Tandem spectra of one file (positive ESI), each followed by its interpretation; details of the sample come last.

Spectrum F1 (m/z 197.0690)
{"ions": {"140.0462": [1000, "C5H6N3O2+ (C2H3NO lost)"], "197.0685": [143, "precursor"], "123.0811": 118, "95.0617": [89, "C5H7N2+"], "141.0475": 83, "112.0504": [76, "C4H6N3O+ (C3H3NO2 lost)"], "182.0441": 64, "69.0464": [50, "C3H5N2+"]}}
Annotation: Tentatively 1,7-dimethyluric acid, Cn1c(=O)[nH]c2[nH]c(=O)n(C)c2c1=O (C7H8N4O3, [M+H]+). Likely class: Imidazopyrimidines. RT 0.9 min.
Structure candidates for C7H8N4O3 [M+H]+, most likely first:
1,7-dimethyluric acid, Cn1c(=O)[nH]c2[nH]c(=O)n(C)c2c1=O: 0.56
6,8-dihydroxy-3,7-dimethylpurin-2-one, Cn1c(=O)[nH]c(=O)c2c1[nH]c(=O)n2C: 0.03
not listed: 0.41

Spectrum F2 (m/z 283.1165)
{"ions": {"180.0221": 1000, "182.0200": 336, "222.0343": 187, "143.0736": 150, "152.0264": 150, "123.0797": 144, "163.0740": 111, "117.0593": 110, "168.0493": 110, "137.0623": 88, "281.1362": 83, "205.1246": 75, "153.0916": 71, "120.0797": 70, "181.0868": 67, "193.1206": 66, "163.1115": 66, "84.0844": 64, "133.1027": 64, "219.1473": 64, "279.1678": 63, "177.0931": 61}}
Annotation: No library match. Ranked ion formulas (unconfirmed): C14H19O6+ 0.75. Top candidate: [M+H]+ of C14H18O6. Assuming C14H19O6+: main product ions: 205.1246 C13H17O2+, 181.0868 C10H13O3+, 177.0931 C11H13O2+, 163.1115 C11H15O+, 153.0916 C9H13O2+, 133.1027 C10H13+. RT 3.5 min.

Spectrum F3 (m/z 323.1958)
{"ions": {"180.1031": [1000, "C10H14NO2+"], "108.0817": [524, "C7H10N+"], "168.1024": [508, "C9H14NO2+"], "166.0869": [242, "C9H12NO2+"], "245.1644": [209, "C15H21N2O+ (C2H6O3 lost)"], "138.0908": [185, "C8H12NO+"], "95.0861": [173, "C7H11+"], "265.1041": 127, "137.0610": [109, "C8H9O2+"], "124.0781": 102, "120.0812": [98, "C8H10N+"], "139.0068": 92, "133.1017": [91, "C10H13+"], "191.0688": 90, "181.1053": 87, "111.0554": [76, "C5H7N2O+"], "152.0293": 75, "167.0911": 73, "123.0797": 72, "179.1152": 72, "193.0887": 69, "177.0876": [67, "C6H13N2O4+"]}}
Annotation: Tentative composition C17H27N2O4+. RT 4.3 min.

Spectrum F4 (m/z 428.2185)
{"ions": {"251.1401": [1000, "C13H19N2O3+"], "263.1397": [293, "C14H19N2O3+"], "307.1301": [175, "C15H19N2O5+"], "279.1348": [172, "C14H19N2O4+"], "252.1443": 150, "180.1019": [54, "C10H14NO2+"], "264.1412": 45}}
Annotation: C23H30N3O5+; most likely C23H29N3O5 as [M+H]+. No structure assigned. RT 4.2 min.

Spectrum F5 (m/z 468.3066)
{"ions": {"468.3068": [1000, "precursor"], "156.0769": [331, "C6H10N3O2+"], "110.0726": [325, "C5H8N3+"], "422.3020": [277, "C23H40N3O4+ (CH2O2 lost)"], "345.1445": 150, "263.1398": [109, "C14H19N2O3+"], "258.1399": 70, "423.3083": 61, "244.1234": 61, "286.1354": 53, "223.0977": [51, "C12H15O4+"], "112.0837": 48, "95.0610": [48, "C5H7N2+"], "109.1022": [43, "C8H13+"], "237.1111": 42, "256.1240": 42, "242.1126": [40, "C10H16N3O4+"], "123.0830": 39, "432.1356": 39, "364.1119": 34, "362.1342": 33, "408.1426": 33}}
Annotation: C24H42N3O6+; most likely C24H41N3O6 as [M+H]+. No structure assigned. This scan alone may not settle the call. RT 4.6 min.

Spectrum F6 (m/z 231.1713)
{"ions": {"86.0981": [1000, "C5H12N+"], "72.0823": [738, "C4H10N+"], "116.0703": [217, "C5H10NO2+"], "115.0776": 116, "70.0674": 112, "123.0840": 81, "215.0946": 80, "107.0863": [60, "C8H11+"], "127.0341": 60, "132.1017": [59, "C6H14NO2+ (C5H9NO lost)"], "69.0722": 58, "117.0742": 56, "149.0985": 56, "135.0813": [54, "C9H11O+ (C2H12N2O2 lost)"], "143.0289": 51, "109.0662": [50, "C7H9O+"], "151.1105": 46, "131.0036": 44, "127.1166": 43}}
Annotation: C11H23N2O3+; most likely C11H22N2O3 as [M+H]+. No structure assigned. This scan alone may not settle the call. RT 0.9 min.

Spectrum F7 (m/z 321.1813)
{"ions": {"150.0925": [1000, "C9H12NO+"], "108.0822": [759, "C7H10N+"], "168.1026": [746, "C9H14NO2+"], "136.0764": [709, "C8H10NO+"], "178.0869": [469, "C10H12NO2+"], "126.0918": [387, "C7H12NO+"], "196.0972": [228, "C10H14NO3+"], "83.0868": [153, "C6H11+"], "148.0760": [109, "C9H10NO+"], "233.1629": 99, "275.1751": [90, "C16H23N2O2+ (CH2O2 lost)"], "151.0936": 71, "169.1082": 62, "123.0803": 59, "261.1572": 48, "137.0826": 44, "234.1714": 41, "285.1646": 40, "134.0993": 40}}
Annotation: C17H25N2O4+; most likely C17H24N2O4 as [M+H]+. No structure assigned. RT 4.5 min.

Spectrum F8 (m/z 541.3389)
{"ions": {"541.3373": [1000, "precursor"], "191.0714": [858, "C11H11O3+"], "377.2576": 289, "248.1283": [222, "C14H18NO3+"], "129.1392": [179, "C7H17N2+"], "112.1125": [133, "C7H14N+"], "192.0747": 122, "303.1743": [92, "C22H23O+"], "393.2892": 88, "151.0770": [86, "C9H11O2+"], "360.2284": [83, "C20H30N3O3+"], "362.2466": 80, "155.1189": [78, "C8H15N2O+"], "319.2008": 72, "206.1169": 69, "295.1162": 61, "378.2590": 54, "107.0506": [53, "C7H7O+"], "247.1457": [51, "C14H19N2O2+"], "295.1578": 50, "524.3186": [49, "C30H42N3O5+ (NH3 lost)"], "209.0838": 43}}
Annotation: C30H45N4O5+; most likely C30H44N4O5 as [M+H]+. No structure assigned. RT 3.4 min.

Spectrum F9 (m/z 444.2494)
{"ions": {"444.2490": [1000, "precursor"], "295.1669": [452, "C15H23N2O4+"], "155.1187": [231, "C8H15N2O+"], "229.1551": [230, "C11H21N2O3+"], "98.0856": 141, "265.1195": [136, "C13H17N2O4+"], "442.1989": 135, "111.0930": [129, "C6H11N2+"], "382.2579": 123, "113.1084": [119, "C6H13N2+"], "70.0668": [97, "C4H8N+"], "267.1335": [90, "C13H19N2O4+"], "296.1676": 83, "266.1272": 82, "97.0780": 77, "260.1758": [77, "C15H22N3O+"], "195.0655": [74, "C10H11O4+"], "113.0705": [73, "C5H9N2O+"], "209.0791": 66, "237.1101": 64, "240.1212": 64, "304.2001": 64}}
Annotation: Tentatively COc1cccc(O)c1OCC(O)CN1CCN(CC(=O)Nc2c(C)cccc2C)CC1 or a related isomer (C24H33N3O5, [M+H]+). RT 4.1 min.
Structure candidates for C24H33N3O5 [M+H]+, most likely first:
COc1ccc(O)cc1OCC(O)CN1CCN(CC(=O)Nc2c(C)cccc2C)CC1: 0.10
COc1cccc(OCC(O)CN2CCN(CC(=O)Nc3c(C)cccc3C)CC2)c1O (in silico): 0.05
COc1cccc(O)c1OCC(O)CN1CCN(CC(=O)Nc2c(C)cccc2C)CC1: 0.05
not listed: 0.80

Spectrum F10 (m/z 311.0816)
{"ions": {"156.0777": [1000, "C6H10N3O2+ from *Nc1cc(OC)nc(OC)n1"], "108.0453": [386, "C6H6NO+"], "156.0122": [344, "C6H6NO2S+ from *S(=O)(=O)c1ccc(N)cc1"], "92.0505": [183, "C6H6N+ from *c1ccc(N)cc1"], "311.0811": [135, "precursor"], "245.1038": [102, "C12H13N4O2+ (H2O2S lost)"], "154.0621": [96, "C6H8N3O2+ from *Nc1cc(OC)nc(OC)n1"], "218.0238": [83, "C6H8N3O4S+ from *S(=O)(=O)Nc1cc(OC)nc(OC)n1"], "173.0593": 76, "155.0693": 65, "157.0802": 57, "141.0543": [46, "C7H9O3+"], "230.0811": 43}}
Annotation: [M+H]+ of C12H14N4O4S, probably Sulfadimethoxine, COc1cc(NS(=O)(=O)c2ccc(N)cc2)nc(OC)n1. Likely class: Benzene and substituted derivatives. RT 4.4 min.
Structure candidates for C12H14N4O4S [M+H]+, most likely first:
Sulfadimethoxine, COc1cc(NS(=O)(=O)c2ccc(N)cc2)nc(OC)n1: 0.79
sulphamoprine, COc1cc(OC)nc(NS(=O)(=O)c2ccc(N)cc2)n1: 0.09
Sulfadoxine, COc1ncnc(NS(=O)(=O)c2ccc(N)cc2)c1OC: 0.05
not listed: 0.07

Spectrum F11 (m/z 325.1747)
{"ions": {"164.0716": [1000, "C9H10NO2+"], "136.0766": [508, "C8H10NO+"], "182.0821": [110, "C9H12NO3+"], "165.0752": 94, "124.0778": 74, "323.1471": 43, "83.0862": [42, "C6H11+"]}}
Annotation: Tentative composition C16H25N2O5+. The call may need more than this one scan. RT 3.7 min.

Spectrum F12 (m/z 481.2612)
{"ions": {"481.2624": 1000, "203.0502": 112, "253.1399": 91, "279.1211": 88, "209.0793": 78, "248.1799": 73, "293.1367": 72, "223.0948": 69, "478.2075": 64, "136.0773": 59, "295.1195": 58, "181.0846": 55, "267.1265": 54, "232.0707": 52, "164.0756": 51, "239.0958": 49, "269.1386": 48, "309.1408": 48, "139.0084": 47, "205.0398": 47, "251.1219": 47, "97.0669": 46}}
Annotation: Tentative composition C20H42NaO11+. Another ion of the same compound would help confirm this. RT 3.6 min.

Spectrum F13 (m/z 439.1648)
{"ions": {"207.0925": 1000, "208.0955": 140, "192.0811": [114, "C14H10N+"], "180.0821": [83, "C13H10N+"], "235.0986": 83, "206.0849": 70}}
Annotation: Tentatively CC(O)CCc1nc(Cl)c(CO)n1Cc1ccc(-c2ccccc2-c2nn[nH]n2)cc1 or a related isomer (C22H23ClN6O2, [M+H]+). RT 4.5 min.
Structure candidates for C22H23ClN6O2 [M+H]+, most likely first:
CC(O)CCc1nc(Cl)c(CO)n1Cc1ccc(-c2ccccc2-c2nn[nH]n2)cc1: 0.41
CCCC(O)c1nc(Cl)c(CO)n1Cc1ccc(-c2ccccc2-c2nn[nH]n2)cc1: 0.06
not listed: 0.53

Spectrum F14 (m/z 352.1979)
{"ions": {"150.0926": [1000, "C9H12NO+"], "122.0980": [674, "C8H12N+"], "132.0823": [352, "C9H10N+"], "352.1974": [350, "precursor"], "265.1541": 193, "192.1134": 166, "293.1388": 146, "123.0994": 100, "181.0825": 100, "178.0866": [99, "C10H12NO2+"], "151.0953": 84, "175.1178": 74, "177.1017": 70, "80.0501": [67, "C5H6N+"], "134.0974": [67, "C9H12N+"], "95.0874": 64, "209.0826": 62, "219.1490": 60, "107.0747": 58, "112.0902": 56, "133.0846": 56, "193.0847": 54}}
Annotation: Tentative composition C15H30NO8+. The call may need more than this one scan. RT 3.6 min.

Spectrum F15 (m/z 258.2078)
{"ions": {"240.1963": [1000, "C14H26NO2+ (H2O lost)"], "258.2090": [405, "precursor"], "222.1839": 328, "241.2016": 243, "179.1054": 111, "137.0994": 108, "123.0806": 95, "121.1029": [91, "C9H13+"], "109.0661": [80, "C7H9O+"], "123.1167": [72, "C9H15+"], "97.0668": 71, "117.0710": [69, "C9H9+"], "168.0807": 66, "109.1035": 65, "99.0450": [64, "C5H7O2+"], "256.2634": 61, "242.0592": 60, "111.0468": 57, "143.0726": 56, "131.0649": 53, "186.9704": 53, "91.0551": [52, "C7H7+"]}}
Annotation: C14H28NO3+; most likely C14H27NO3 as [M+H]+. No structure assigned. This scan alone may not settle the call. RT 3.5 min.

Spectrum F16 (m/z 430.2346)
{"ions": {"260.1766": [1000, "C15H22N3O+"], "251.1397": [883, "C13H19N2O3+"], "265.1561": [536, "C14H21N2O3+"], "430.2332": [417, "precursor"], "250.1323": 354, "263.1414": [308, "C14H19N2O3+"], "261.1785": 216, "279.1343": [203, "C14H19N2O4+"], "111.0933": [195, "C6H11N2+"], "209.0817": 167, "98.0847": 134, "97.0773": [119, "C5H9N2+"], "252.1445": 118, "139.0061": 110, "123.0435": 103, "266.1580": 102, "113.1083": [99, "C6H13N2+"], "195.0999": [97, "C6H15N2O5+"], "180.1026": [95, "C10H14NO2+"], "134.0987": 94, "210.1119": [90, "C11H16NO3+"], "307.1313": 82}}
Annotation: C23H32N3O5+; most likely C23H31N3O5 as [M+H]+. No structure assigned. This scan alone may not settle the call. RT 4.2 min.

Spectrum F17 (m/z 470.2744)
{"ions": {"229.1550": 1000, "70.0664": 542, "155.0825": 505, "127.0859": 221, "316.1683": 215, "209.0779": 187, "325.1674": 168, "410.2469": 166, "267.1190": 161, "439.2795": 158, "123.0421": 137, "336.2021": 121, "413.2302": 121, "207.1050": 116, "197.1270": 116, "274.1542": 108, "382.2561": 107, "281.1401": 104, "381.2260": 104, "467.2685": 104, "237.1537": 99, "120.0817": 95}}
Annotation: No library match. No formula scored well. Fragments with one fitting formula: 120.0817 C8H10N+, 70.0664 C4H8N+. RT 4.1 min.

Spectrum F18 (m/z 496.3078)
{"ions": {"416.3530": [1000, "C27H46NO2+ (SO3 lost)"], "398.3419": [792, "C27H44NO+ (H2O4S lost)"], "417.3577": 275, "399.3449": 219, "184.0746": 124}}
Annotation: Tentative composition C27H46NO5S+. Likely class: Steroids and steroid derivatives. RT 4.6 min.
Structure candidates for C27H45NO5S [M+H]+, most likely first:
CC(C)CCCC(C)C1CCC2C3CC(=NO)C4=CC(OS(=O)(=O)O)CCC4(C)C3CCC12C: 0.10
CC1CCC2C(C)C3CCC4C(CC5C4CC(O)C4CC(OS(=O)(=O)O)CCC45C)C3CN2C1 (in silico): 0.05
not listed: 0.85

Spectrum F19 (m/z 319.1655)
{"ions": {"150.0923": [1000, "C9H12NO+"], "168.1027": [750, "C9H14NO2+"], "108.0815": [619, "C7H10N+"], "136.0767": [617, "C8H10NO+"], "126.0923": [308, "C7H12NO+"], "178.0869": [306, "C10H12NO2+"], "196.0992": [147, "C10H14NO3+"], "83.0871": [140, "C6H11+"], "148.0770": [91, "C9H10NO+"], "233.1661": [88, "C14H21N2O+ (C3H2O3 lost)"], "151.0968": 72, "166.0861": [68, "C9H12NO2+"], "261.1584": [65, "C15H21N2O2+ (C2H2O2 lost)"], "134.0975": [62, "C9H12N+"], "275.1745": [48, "C16H23N2O2+ (CO2 lost)"], "194.0806": [46, "C10H12NO3+"], "169.1068": 41}}
Annotation: Tentative composition C17H23N2O4+. RT 4.4 min.

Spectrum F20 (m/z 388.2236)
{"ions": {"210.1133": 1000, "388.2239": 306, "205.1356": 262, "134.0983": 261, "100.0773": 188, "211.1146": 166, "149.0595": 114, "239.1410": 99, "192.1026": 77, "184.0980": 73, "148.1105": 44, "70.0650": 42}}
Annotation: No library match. Ranked ion formulas (unconfirmed): C21H30N3O4+ 0.14. Fragments with one fitting formula: 100.0773 C5H10NO+. RT 3.6 min.

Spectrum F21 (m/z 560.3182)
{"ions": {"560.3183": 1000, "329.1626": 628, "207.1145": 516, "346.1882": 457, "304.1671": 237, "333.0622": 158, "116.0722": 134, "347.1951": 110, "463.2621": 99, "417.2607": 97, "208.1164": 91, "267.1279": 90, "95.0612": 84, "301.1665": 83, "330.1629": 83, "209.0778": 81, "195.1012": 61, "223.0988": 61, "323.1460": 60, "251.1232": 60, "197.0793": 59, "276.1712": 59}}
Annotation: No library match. No formula scored well. Fragments with one fitting formula: 116.0722 C5H10NO2+, 95.0612 C5H7N2+. RT 4.4 min.

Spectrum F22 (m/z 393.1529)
{"ions": {"216.0885": 1000, "300.1106": [525, "C14H14N5O3+ (C2H7NO3 lost)"], "240.0872": 397, "217.0924": 208, "246.0977": 185, "136.0758": [173, "C8H10NO+"], "204.0900": 105, "149.0245": [97, "C8H5O3+"], "391.2080": 96, "268.0847": 90, "230.1043": 80, "333.1682": 71, "241.0957": 69, "209.0809": 68, "86.0981": [54, "C5H12N+"], "301.1075": [50, "C13H13N6O3+ (C3H8O3 lost)"], "218.1162": 49, "211.0973": 47, "169.0999": 45, "272.1175": 44, "258.1241": [43, "C14H16N3O2+"]}}
Annotation: Tentatively COC(=O)NC(C(=O)OC)C(O)Cc1c(C)nc2n(C)c3nc[nH]c3c(=O)n12 (C16H20N6O6, [M+H]+). Likely class: Carboxylic acids and derivatives. RT 3.3 min.
Structure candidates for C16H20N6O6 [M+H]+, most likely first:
COC(=O)NC(C(=O)OC)C(O)Cc1c(C)nc2n(C)c3nc[nH]c3c(=O)n12: 0.63
COC(=O)NC(CC(O)c1c(C)nc2n(C)c3nc[nH]c3c(=O)n12)C(=O)OC (in silico): 0.03
not listed: 0.34

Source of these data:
Species named by the depositors: Homo sapiens
Acquired on: maXis
Extract: ethanol
Method: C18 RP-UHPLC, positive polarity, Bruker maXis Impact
Title: CIAO C18-LC-MS/MS Positive Polarity
